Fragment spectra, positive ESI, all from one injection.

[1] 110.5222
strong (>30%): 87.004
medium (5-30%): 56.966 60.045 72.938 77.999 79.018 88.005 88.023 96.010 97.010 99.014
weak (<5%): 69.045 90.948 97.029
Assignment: No formula scored well. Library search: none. tR 388 s.

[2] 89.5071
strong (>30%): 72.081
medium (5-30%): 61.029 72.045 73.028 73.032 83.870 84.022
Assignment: No formula scored well. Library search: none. tR 393 s.

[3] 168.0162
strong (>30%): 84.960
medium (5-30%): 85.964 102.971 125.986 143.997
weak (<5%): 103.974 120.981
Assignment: Likely inorganic or metal-containing ion. tR 385 s.

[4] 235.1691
strong (>30%): 57.071 [C4H9+ loss of C11H14O2] 235.169 [precursor]
medium (5-30%): 179.107 [C11H15O2+ loss of C4H8]
weak (<5%): 58.961 123.044
Assignment: [M+H]+ of C15H22O2; a weak lead is 3,5-Ditert-butyl-4-hydroxybenzaldehyde, CC(C)(C)c1cc(C=O)cc(C(C)(C)C)c1O or something close to it. tR 383 s.
Chance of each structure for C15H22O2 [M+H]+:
3,5-Ditert-butyl-4-hydroxybenzaldehyde, CC(C)(C)c1cc(C=O)cc(C(C)(C)C)c1O 0.45
3,5-Di-tert-butylsalicylaldehyde, CC(C)(C)c1cc(C=O)c(O)c(C(C)(C)C)c1 0.06
something else 0.49

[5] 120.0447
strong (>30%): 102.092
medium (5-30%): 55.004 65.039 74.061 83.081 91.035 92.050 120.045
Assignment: Ion formula probably C7H6NO+. This spectrum alone may not be enough to confirm it. tR 383 s.

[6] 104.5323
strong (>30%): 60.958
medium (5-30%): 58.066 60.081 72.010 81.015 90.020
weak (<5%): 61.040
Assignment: No formula scored well. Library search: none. tR 382 s.

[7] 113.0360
strong (>30%): 70.029 [C3H4NO+ loss of HNCO] 113.035 [precursor]
medium (5-30%): 69.034 96.008 [C4H2NO2+ loss of NH3]
weak (<5%): 68.050 70.062 70.066 86.061 95.025 [C4H3N2O+ loss of H2O]
Assignment: Tentatively Uracil, O=c1cc[nH]c(=O)[nH]1 (C4H4N2O2, [M+H]+). tR 388 s.
Chance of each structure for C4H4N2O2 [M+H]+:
Uracil, O=c1cc[nH]c(=O)[nH]1 0.52
something else 0.48

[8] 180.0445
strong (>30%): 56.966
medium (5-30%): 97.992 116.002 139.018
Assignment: Likely calcium adduct ion: CaC6H10N3O+. tR 390 s.

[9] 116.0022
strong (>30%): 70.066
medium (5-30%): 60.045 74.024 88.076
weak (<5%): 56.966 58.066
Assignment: No formula scored well. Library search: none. tR 390 s.

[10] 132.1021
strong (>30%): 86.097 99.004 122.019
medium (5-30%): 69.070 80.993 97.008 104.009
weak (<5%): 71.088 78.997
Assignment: C6H14NO2+; most likely C6H13NO2 as [M+H]+. No structure assigned. Some main peaks are unassigned, so the spectrum may be mixed. tR 390 s.

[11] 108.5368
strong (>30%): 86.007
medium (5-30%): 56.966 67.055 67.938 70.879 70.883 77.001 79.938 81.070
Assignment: No formula scored well. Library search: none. tR 393 s.

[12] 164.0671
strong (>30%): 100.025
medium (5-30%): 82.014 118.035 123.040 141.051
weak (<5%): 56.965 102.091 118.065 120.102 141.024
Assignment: Likely magnesium adduct ion: MgC6H10N3O+. tR 387 s.

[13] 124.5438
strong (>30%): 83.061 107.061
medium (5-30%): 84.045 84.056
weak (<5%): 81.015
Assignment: No formula scored well. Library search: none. tR 385 s.

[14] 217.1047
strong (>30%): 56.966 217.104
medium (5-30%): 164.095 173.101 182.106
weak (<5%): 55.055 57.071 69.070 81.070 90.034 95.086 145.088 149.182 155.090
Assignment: Ion formula probably C8H18NaO5+. This spectrum alone may not be enough to confirm it. tR 391 s.

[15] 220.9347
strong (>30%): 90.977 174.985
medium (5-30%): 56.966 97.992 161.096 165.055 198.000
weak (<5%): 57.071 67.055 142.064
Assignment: Likely inorganic or metal-containing ion. tR 388 s.

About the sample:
Instrument: Q Exactive Plus
Method: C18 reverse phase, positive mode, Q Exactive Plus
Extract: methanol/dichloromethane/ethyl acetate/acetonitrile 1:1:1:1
Material: backyard soil
Setting: city: Rancho Cordova
State: CA
Study: Universtiy of Oklahoma USA soils 2019
MassIVE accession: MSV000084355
